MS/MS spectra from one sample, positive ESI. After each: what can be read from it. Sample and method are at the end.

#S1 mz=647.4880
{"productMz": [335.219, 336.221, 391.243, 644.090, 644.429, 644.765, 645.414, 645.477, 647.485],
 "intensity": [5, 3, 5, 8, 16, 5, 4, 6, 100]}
Tentative composition C37H68NaO7+. This scan alone may not settle the call. Retention time: 9.8 min.

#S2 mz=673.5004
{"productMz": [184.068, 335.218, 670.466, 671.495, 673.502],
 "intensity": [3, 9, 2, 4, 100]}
Ion C39H70NaO7+, likely [M+Na]+ of C39H70O7; structure open. This scan alone may not settle the call. Confidence 0.73. Retention time: 9.8 min.

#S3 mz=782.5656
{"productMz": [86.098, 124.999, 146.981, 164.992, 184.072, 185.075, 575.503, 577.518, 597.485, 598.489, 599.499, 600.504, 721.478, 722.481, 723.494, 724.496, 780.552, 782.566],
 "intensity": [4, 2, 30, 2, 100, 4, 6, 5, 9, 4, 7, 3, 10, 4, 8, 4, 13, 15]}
Assigned ions: 723.494 C41H72O8P+, 577.518 C37H69O4+, 575.503 C37H67O4+. Tentative composition C44H81NO8P+. Confidence 0.70. Retention time: 10.0 min.

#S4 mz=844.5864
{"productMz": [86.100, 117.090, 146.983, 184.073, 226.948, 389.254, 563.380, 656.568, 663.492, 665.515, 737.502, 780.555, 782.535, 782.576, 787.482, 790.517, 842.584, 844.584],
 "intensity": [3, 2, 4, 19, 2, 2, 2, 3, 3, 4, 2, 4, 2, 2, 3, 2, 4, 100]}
Tentative composition C49H83NO8P+. Retention time: 10.0 min.

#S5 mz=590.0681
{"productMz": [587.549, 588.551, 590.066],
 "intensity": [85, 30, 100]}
Likely inorganic or metal-containing ion. This scan alone may not settle the call. Confidence 0.78. Retention time: 10.2 min.

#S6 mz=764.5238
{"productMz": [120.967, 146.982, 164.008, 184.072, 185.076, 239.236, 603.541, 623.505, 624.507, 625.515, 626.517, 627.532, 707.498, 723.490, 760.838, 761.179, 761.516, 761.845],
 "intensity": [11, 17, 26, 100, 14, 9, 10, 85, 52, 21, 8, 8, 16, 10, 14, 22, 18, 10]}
Fragments: 707.498 C41H72O7P+, 623.505 C41H67O4+. The ion is C43H75NO8P+. Retention time: 10.2 min.

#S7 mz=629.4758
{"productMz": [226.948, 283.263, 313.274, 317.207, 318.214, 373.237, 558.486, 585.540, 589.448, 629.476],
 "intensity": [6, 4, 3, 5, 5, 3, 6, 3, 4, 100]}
Tentative composition C37H66NaO6+. This scan alone may not settle the call. Retention time: 10.3 min.

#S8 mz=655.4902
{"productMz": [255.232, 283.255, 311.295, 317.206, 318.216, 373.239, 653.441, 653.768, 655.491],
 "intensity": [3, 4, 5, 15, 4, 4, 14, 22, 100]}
Tentative composition C39H68NaO6+. This scan alone may not settle the call. Retention time: 10.4 min.

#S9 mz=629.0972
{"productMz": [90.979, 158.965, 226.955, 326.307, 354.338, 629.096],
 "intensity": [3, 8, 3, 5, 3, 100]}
Likely inorganic or metal-containing ion. Confidence 0.65. Retention time: 10.7 min.

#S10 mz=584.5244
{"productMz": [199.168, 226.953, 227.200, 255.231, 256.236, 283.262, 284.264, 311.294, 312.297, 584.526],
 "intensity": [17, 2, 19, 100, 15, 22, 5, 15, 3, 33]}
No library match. Ranked ion formulas (unconfirmed): C35H70NO5+ (57% of fragment height). If C35H70NO5+: assigned ions: 283.262 C18H35O2+, 255.231 C16H31O2+. Retention time: 10.9 min.

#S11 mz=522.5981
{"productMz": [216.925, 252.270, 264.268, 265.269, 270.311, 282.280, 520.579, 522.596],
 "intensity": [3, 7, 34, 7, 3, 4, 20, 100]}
Tentative composition C36H76N+. Retention time: 10.9 min.

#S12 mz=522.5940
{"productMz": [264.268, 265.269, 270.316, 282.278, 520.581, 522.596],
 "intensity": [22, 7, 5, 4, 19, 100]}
Ion C36H76N+, likely [M+H]+ of C36H75N; structure open. Retention time: 11.0 min.

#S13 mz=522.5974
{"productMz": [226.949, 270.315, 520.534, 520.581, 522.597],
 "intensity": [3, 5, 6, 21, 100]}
The ion is C36H76N+. Retention time: 11.2 min.

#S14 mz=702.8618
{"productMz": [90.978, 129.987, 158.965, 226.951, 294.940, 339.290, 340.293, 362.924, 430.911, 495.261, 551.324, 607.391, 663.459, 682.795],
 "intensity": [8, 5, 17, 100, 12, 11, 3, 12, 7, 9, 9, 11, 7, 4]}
Reads as salt cluster ion (C7H14O21P2Na9+). Confidence 0.82. Retention time: 11.3 min.

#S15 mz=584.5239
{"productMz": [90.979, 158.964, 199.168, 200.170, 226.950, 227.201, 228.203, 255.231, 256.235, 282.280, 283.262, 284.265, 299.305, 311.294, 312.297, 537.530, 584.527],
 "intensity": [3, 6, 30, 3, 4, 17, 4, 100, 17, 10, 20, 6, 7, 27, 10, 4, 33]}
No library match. Ranked ion formulas (unconfirmed): C35H70NO5+ (49% of fragment height). Retention time: 11.5 min.

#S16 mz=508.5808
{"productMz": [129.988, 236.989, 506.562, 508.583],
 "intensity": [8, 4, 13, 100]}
Likely inorganic or metal-containing ion. This scan alone may not settle the call. Confidence 0.78. Retention time: 11.5 min.

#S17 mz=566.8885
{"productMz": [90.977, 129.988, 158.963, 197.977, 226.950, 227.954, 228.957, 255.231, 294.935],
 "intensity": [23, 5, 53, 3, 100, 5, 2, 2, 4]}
Likely inorganic or metal-containing ion. Confidence 0.80. Retention time: 11.5 min.

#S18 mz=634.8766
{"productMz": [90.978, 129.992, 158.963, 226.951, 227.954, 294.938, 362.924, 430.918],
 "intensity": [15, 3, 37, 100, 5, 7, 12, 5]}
Likely inorganic or metal-containing ion. Confidence 0.80. Retention time: 11.5 min.

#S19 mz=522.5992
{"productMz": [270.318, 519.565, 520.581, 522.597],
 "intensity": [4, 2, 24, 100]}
The ion is C36H76N+. Retention time: 11.7 min.

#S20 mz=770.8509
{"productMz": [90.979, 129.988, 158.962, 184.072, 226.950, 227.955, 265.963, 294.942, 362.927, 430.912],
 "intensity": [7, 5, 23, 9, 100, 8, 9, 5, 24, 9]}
Reads as salt cluster ion (C11H7O18F6Na10+). This scan alone may not settle the call. Confidence 0.88. Retention time: 11.9 min.

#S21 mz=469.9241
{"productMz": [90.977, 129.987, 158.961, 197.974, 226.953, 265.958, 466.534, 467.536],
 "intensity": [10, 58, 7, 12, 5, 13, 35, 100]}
Likely inorganic or metal-containing ion. Confidence 0.80. Retention time: 12.0 min.

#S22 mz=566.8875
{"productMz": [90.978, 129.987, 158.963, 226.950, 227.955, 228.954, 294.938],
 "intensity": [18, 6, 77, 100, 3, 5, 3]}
Likely inorganic or metal-containing ion. Confidence 0.80. Retention time: 12.1 min.

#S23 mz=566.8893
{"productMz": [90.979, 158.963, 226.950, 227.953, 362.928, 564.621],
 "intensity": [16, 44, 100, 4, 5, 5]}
Likely inorganic or metal-containing ion. Confidence 0.80. Retention time: 12.1 min.

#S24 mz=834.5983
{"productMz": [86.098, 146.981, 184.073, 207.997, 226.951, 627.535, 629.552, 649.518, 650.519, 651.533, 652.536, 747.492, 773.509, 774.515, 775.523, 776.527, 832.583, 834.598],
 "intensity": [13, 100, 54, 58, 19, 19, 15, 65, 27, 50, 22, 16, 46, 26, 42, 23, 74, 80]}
Tentative composition C46H86NNaO8P+. This ion alone may not settle the call. Confidence 0.63. Retention time: 12.2 min.

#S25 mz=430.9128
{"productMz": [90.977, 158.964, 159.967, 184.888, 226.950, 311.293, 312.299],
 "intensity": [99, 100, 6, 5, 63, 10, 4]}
Likely inorganic or metal-containing ion. Confidence 0.80. Retention time: 12.2 min.

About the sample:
Sample origin: Mus musculus
MS platform: impact
Preparation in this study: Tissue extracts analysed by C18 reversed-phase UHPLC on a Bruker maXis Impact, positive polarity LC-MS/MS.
Treatment: Candida colonization
Method: C18 RP-UHPLC positive maXis Impact
Material: uterus
Keywords: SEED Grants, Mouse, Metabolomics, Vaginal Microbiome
